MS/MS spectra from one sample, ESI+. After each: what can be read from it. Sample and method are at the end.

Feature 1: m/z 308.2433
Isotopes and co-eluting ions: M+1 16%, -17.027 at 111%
strong (>30%): 176.8759 59.0493 [C3H7O+] 57.0337 [C3H5O+]
medium (5-30%): 172.8249 157.1239 [C9H17O2+] 115.0752 [C6H11O2+] 112.8959 96.0426
What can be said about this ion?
Ion formula probably C15H34NO5+. Estimated probability 0.57. tR 15.3 min. CE 35.
Ranked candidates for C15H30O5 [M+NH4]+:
  C=CCOCC(C)OCC(C)OCC(C)OCC(C)O: 32%
  2-[2-[2-(2-prop-2-enoxypropoxy)propoxy]propoxy]propan-1-ol, C=CCOC(C)COC(C)COC(C)COC(C)CO: 5%
  other: 63%

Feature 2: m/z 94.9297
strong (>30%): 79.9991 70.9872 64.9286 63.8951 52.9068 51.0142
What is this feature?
Reads as inorganic or metal-containing ion. Estimated probability 0.65. tR 15.4 min. CE 35.

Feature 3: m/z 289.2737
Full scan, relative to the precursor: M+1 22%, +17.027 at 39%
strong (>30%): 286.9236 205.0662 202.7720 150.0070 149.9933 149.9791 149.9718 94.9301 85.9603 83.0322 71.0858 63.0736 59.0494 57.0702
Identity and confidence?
Ion formula probably C17H37O3+. This scan alone may not settle the call. Some main peaks are unassigned, so the spectrum may be mixed. tR 15.4 min. CE 35.

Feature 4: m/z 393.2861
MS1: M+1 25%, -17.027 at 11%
strong (>30%): 376.2611 [C21H34N3O3+ loss of NH3]
medium (5-30%): 366.0313 302.1858 229.1862 133.1340 [C6H17N2O+] 117.9934 112.8959 94.9303 57.0701 [C4H9+]
weak (<5%): 361.7368 344.7939 160.1476 122.9810 101.9530 97.8842
What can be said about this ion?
[M+NH4]+ of C21H33N3O3; best candidate, uncertain: CC(C)(C)C(=O)Nc1cc(NC(=O)C(C)(C)C)cc(NC(=O)C(C)(C)C)c1. Likely class: Benzene and substituted derivatives. This scan alone may not settle the call. Estimated probability 0.55. tR 15.5 min. CE 35.
Ranked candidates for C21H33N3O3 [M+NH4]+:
  CC(C)(C)C(=O)Nc1cc(NC(=O)C(C)(C)C)cc(NC(=O)C(C)(C)C)c1: 55%
  other: 45%

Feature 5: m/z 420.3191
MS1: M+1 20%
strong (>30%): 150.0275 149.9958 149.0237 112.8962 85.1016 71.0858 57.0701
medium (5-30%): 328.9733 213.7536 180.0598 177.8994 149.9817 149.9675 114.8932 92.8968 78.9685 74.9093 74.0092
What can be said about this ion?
Composition C26H43O4+; not identified further. What was isolated is the M+1 isotope of that ion. tR 15.7 min. CE 35.

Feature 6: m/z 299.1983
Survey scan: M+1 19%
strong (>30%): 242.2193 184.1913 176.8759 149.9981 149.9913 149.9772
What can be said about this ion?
Composition C15H32KO3+; not identified further. Another ion of the same compound would help confirm this. Some main peaks are unassigned, so the spectrum may be mixed. tR 15.7 min. CE 35.

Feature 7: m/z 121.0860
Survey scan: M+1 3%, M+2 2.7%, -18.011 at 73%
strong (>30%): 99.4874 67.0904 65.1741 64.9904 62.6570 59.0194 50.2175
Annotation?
Ion formula probably C5H13O3+. Some main peaks are unassigned, so the spectrum may be mixed. tR 15.8 min. CE 35.

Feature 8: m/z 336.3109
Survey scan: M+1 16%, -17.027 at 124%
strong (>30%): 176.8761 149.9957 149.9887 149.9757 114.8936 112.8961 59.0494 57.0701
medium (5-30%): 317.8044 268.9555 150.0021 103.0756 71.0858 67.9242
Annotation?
C18H42NO4+; most likely C18H38O4 as [M+NH4]+. No structure assigned. Some main peaks are unassigned, so the spectrum may be mixed. tR 15.8 min. CE 35.

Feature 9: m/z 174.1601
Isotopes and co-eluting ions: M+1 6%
strong (>30%): 100.0762 [C5H10NO+ loss of C3H10N2]
medium (5-30%): 174.1610 [C8H20N3O+ (precursor)] 150.0093 150.0026 149.9958 149.9812 149.9744 149.9675 111.1315 72.0447 [C3H6NO+]
Identity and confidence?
C8H20N3O+; most likely C8H19N3O as [M+H]+. No structure assigned. Estimated probability 0.88. tR 15.8 min. CE 35.
Ranked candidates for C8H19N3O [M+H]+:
  N-[3-(3-aminopropylamino)propyl]acetamide, CC(=O)NCCCNCCCN: 17%
  other: 83%

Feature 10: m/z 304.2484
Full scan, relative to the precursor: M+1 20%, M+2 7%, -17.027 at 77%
strong (>30%): 111.1173 [C8H15+] 69.0703 [C5H9+]
medium (5-30%): 199.1699 [C12H23O2+] 114.8932 112.8959 57.0701 [C4H9+] 55.0546 [C4H7+]
weak (<5%): 274.9848 246.1512 227.0723 177.1745 126.8790 97.9711 94.1297 83.0857 [C6H11+] 75.1030 64.9053
Annotation?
[M+NH4]+ of C16H30O4, probably 2,2,4-Trimethyl-1,3-pentadienol diisobutyrate, CC(C)C(=O)OCC(C)(C)C(OC(=O)C(C)C)C(C)C. Estimated probability 0.89. tR 15.8 min. CE 35.
Ranked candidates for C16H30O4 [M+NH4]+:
  2,2,4-Trimethyl-1,3-pentadienol diisobutyrate, CC(C)C(=O)OCC(C)(C)C(OC(=O)C(C)C)C(C)C: 89%
  other: 11%

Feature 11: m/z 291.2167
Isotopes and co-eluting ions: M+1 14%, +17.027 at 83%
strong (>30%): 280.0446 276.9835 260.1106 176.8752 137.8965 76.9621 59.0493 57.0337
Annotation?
Ion formula probably C15H31O5+. Some main peaks are unassigned, so the spectrum may be mixed. tR 15.8 min. CE 35.

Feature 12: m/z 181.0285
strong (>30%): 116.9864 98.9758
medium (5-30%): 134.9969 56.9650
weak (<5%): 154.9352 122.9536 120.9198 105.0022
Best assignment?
Reads as inorganic or metal-containing ion. Estimated probability 0.80. tR 15.9 min. CE 35.

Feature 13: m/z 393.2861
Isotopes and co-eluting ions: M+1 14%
strong (>30%): 376.2611 [C21H34N3O3+ loss of NH3]
medium (5-30%): 370.7554 309.9557 292.2039 [C16H26N3O2+] 263.1681 219.9562 114.9130 112.8962 110.9625 107.1306 57.0701 [C4H9+] 54.9005
Best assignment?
Ion formula probably C21H37N4O3+. This scan alone may not settle the call. Estimated probability 0.85. tR 15.9 min. CE 35.

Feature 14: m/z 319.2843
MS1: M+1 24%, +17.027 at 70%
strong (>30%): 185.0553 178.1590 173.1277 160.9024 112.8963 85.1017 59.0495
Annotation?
Ion formula probably C18H39O4+. Another ion of the same compound would help confirm this. Some main peaks are unassigned, so the spectrum may be mixed. tR 16.3 min. CE 35.

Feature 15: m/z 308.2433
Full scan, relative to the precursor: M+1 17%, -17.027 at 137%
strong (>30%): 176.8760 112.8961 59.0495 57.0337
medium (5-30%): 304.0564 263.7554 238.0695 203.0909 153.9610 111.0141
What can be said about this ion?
Composition C15H34NO5+; not identified further. Another ion of the same compound would help confirm this. Some main peaks are unassigned, so the spectrum may be mixed. tR 16.3 min. CE 35.

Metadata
Sample origin: Vibrio cholerae
MS platform: Thermo Fusion Orbitrap
Study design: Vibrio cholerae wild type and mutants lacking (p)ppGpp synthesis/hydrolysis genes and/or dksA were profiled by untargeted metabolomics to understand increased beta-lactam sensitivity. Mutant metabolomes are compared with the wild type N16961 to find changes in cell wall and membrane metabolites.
Strain: N16961 background
Material: bacterial cells
Method: hilic pos
Sample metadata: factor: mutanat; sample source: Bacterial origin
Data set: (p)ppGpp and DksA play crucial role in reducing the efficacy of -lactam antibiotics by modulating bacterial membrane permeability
